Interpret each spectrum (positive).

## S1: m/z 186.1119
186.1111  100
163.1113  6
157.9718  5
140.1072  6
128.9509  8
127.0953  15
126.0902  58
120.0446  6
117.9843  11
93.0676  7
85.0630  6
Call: C9H16NO3+; most likely C9H15NO3 as [M+H]+. No structure assigned. A better scan would help confirm this. Estimated probability 0.88. Eluted at 160 s.
Peaks: 186.1111 C9H16NO3+ precursor; 140.1072 C8H14NO+ (CH2O2 lost); 126.0902 C7H12NO+ (C2H4O2 lost); 120.0446 C7H6NO+ (C2H10O2 lost)

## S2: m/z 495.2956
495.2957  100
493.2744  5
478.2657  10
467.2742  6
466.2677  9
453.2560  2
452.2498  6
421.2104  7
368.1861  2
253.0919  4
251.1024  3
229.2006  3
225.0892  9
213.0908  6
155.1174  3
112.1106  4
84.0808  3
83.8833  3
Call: Ion formula probably C28H39N4O4+. This spectrum alone may not be enough to confirm it. Eluted at 159 s.

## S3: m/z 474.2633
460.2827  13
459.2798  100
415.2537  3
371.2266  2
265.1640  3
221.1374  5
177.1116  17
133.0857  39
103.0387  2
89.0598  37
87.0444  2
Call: Small ions: 89.0598 C4H9O2+. Possible markers: 89.0598 (polyethylene glycol unit). No confident formula. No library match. Eluted at 162 s.

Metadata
Source: Homo sapiens
MS platform: maXis impact HD
Preparation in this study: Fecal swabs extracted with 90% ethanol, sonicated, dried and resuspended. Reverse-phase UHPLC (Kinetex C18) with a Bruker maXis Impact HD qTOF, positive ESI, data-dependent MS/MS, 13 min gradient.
Extract: 90% ethanol-water
Material: stool (fecal swab)
Method: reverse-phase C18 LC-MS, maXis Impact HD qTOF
Data set: American Gut Phase 1 - Metabolomics
Accession: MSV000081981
